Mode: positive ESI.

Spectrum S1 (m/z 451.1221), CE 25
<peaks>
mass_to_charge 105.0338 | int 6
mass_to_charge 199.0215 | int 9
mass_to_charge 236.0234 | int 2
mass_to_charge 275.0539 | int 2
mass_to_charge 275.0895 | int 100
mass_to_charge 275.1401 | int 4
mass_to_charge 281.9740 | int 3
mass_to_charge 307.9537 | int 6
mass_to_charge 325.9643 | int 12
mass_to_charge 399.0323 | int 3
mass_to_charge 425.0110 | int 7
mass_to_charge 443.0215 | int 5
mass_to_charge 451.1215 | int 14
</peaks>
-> Ion C19H24NaO11+, likely [M+Na]+ of C19H24O11; structure open. (p = 0.83).
Annotated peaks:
  105.0338 C7H5O+
  199.0215 C6H8NaO6+
  275.0895 C13H16NaO5+
  451.1215 C19H24NaO11+ precursor

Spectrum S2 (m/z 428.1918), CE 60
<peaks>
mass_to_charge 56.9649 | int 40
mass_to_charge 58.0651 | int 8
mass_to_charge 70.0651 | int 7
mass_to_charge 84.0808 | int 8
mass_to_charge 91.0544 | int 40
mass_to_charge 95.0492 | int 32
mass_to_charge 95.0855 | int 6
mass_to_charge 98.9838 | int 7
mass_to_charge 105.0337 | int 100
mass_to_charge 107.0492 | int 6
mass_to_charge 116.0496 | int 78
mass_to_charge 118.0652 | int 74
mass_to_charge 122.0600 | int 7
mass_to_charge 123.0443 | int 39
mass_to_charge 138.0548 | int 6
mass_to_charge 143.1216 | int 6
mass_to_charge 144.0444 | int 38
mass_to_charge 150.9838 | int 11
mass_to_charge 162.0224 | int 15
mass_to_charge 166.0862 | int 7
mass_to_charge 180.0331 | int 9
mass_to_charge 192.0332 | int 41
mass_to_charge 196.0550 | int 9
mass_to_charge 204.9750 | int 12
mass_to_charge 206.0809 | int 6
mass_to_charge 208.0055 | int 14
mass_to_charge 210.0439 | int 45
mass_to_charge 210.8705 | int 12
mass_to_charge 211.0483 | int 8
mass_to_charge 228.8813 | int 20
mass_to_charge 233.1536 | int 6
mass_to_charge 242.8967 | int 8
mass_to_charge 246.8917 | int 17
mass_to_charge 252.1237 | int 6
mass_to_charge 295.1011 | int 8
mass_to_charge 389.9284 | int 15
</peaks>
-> Tentative composition C20H30NO9+. This scan alone may not settle the call. (p = 0.79).
Annotated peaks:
  58.0651 C3H8N+
  70.0651 C4H8N+
  84.0808 C5H10N+
  91.0544 C7H7+
  95.0492 C6H7O+
  95.0855 C7H11+
  105.0337 C7H5O+
  107.0492 C7H7O+
  116.0496 C8H6N+
  118.0652 C8H8N+
  122.0600 C7H8NO+
  123.0443 C7H7O2+
  138.0548 C7H8NO2+
  144.0444 C9H6NO+
  166.0862 C9H12NO2+
  206.0809 C11H12NO3+
  233.1536 C15H21O2+
  252.1237 C13H18NO4+

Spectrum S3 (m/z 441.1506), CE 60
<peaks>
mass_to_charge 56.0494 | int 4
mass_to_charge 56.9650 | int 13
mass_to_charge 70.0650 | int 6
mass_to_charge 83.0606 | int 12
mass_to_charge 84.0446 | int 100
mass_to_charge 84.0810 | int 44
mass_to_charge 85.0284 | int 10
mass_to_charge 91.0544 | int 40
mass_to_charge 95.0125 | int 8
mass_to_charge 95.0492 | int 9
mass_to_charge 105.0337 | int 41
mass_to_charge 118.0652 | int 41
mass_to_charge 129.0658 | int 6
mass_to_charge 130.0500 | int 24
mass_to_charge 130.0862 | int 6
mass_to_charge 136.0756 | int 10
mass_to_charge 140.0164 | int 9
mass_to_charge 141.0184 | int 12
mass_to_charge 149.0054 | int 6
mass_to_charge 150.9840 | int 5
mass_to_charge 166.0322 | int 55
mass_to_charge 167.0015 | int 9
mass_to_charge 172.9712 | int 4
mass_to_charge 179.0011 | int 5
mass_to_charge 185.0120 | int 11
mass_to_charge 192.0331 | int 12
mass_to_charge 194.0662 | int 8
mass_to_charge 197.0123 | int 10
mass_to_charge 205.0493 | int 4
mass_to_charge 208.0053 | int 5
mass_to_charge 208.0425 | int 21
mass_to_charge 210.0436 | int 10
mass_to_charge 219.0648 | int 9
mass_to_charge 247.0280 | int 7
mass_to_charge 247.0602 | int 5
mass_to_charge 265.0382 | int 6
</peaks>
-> Ion C19H25N2O10+, likely [M+H]+ of C19H24N2O10; structure open. Class: Carboxylic acids and derivatives. This scan alone may not settle the call. (p = 0.91).
Structure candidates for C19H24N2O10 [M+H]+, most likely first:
  NC(=O)CCC(NC(=O)Cc1ccccc1)C(=O)OC1OC(C(=O)O)C(O)C(O)C1O (in silico) (12%)
  other (88%)
Annotated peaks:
  56.0494 C3H6N+
  70.0650 C4H8N+
  83.0606 C4H7N2+
  84.0446 C4H6NO+
  84.0810 C5H10N+
  85.0284 C4H5O2+
  91.0544 C7H7+
  95.0125 C5H3O2+
  95.0492 C6H7O+
  105.0337 C7H5O+
  118.0652 C8H8N+
  129.0658 C5H9N2O2+
  130.0500 C5H8NO3+
  130.0862 C6H12NO2+
  136.0756 C8H10NO+
  141.0184 C6H5O4+
  194.0662 C6H12NO6+
  219.0648 C12H11O4+
  247.0602 C13H11O5+

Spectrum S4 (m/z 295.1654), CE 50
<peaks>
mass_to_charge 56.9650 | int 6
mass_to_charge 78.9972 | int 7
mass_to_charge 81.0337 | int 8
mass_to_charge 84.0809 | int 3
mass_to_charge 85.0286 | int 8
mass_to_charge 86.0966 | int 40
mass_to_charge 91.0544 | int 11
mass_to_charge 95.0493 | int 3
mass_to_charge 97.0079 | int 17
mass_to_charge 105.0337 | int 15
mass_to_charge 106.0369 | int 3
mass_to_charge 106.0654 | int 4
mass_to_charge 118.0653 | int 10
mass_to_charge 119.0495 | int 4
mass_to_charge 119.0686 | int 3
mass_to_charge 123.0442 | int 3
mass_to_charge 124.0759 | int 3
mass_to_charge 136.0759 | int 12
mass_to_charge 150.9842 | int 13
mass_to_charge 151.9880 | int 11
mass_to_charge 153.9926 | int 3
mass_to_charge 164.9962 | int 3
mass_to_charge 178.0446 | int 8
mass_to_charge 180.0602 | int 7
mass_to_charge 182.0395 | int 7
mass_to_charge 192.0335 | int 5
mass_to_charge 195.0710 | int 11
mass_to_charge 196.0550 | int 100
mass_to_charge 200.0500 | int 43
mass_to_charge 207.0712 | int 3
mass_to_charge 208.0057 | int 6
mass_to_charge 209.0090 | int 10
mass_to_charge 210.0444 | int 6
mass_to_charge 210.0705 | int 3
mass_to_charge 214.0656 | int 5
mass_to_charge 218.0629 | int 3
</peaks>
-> The ion is C15H23N2O4+. Much of the strong signal is not assigned to this ion.

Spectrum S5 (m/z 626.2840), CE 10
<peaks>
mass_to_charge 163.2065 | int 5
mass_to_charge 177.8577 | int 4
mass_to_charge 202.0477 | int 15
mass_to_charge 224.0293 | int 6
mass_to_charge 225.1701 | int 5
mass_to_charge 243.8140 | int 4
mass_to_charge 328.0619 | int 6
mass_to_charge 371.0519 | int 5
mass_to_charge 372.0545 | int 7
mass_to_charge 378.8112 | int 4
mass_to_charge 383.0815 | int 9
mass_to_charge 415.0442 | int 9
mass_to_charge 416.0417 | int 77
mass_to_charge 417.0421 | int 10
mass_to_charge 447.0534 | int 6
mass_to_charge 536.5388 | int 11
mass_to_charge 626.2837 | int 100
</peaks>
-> Tentative composition C32H44N5O4S2+. This scan alone may not settle the call.

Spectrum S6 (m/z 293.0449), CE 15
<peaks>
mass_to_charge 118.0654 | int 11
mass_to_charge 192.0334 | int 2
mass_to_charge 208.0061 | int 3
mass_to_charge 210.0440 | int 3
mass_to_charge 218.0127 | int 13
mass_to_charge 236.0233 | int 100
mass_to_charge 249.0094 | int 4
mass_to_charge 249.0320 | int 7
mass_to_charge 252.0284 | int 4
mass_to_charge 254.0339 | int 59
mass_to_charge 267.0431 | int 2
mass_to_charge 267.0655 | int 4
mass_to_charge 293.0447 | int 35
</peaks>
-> Reads as metal adduct ion. (p = 0.56).

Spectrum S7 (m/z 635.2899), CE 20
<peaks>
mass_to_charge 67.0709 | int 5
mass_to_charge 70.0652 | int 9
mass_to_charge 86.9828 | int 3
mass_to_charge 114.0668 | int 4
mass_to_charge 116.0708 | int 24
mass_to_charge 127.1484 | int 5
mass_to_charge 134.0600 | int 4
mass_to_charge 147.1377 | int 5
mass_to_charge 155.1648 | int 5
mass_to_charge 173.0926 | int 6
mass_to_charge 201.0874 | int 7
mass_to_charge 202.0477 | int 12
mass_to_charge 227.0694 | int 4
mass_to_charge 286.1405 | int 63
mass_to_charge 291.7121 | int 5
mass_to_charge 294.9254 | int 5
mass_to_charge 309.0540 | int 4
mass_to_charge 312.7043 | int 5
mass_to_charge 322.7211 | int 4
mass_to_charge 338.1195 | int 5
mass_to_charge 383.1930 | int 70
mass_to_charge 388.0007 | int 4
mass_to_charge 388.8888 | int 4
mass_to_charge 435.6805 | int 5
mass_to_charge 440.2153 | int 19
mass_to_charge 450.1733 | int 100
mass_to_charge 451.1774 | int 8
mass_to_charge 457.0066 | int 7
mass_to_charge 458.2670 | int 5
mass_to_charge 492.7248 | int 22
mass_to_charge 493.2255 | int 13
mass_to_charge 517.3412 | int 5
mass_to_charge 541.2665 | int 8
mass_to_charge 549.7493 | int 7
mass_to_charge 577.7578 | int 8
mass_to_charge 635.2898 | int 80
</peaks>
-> Small ions: 173.0926 C7H13N2O3+, 116.0708 C5H10NO2+, 70.0652 C4H8N+.

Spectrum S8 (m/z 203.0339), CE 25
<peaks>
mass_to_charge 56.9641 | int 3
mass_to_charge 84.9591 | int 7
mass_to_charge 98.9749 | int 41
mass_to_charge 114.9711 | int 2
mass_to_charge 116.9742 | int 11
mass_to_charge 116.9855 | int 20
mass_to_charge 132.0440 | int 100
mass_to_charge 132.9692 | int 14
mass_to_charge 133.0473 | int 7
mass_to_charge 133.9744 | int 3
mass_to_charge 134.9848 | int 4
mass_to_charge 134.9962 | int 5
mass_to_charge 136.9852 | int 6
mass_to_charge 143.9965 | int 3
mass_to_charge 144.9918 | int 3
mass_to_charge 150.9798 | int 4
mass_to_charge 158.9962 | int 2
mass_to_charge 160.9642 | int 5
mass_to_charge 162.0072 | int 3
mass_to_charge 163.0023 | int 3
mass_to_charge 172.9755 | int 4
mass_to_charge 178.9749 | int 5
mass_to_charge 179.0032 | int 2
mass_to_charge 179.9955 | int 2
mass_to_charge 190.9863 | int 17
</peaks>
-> Probably not a sample metabolite as such: calcium adduct ion, CaC6H10N3ONa+. (p = 0.81).

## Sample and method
Organism listed for the study: Homo sapiens
Title: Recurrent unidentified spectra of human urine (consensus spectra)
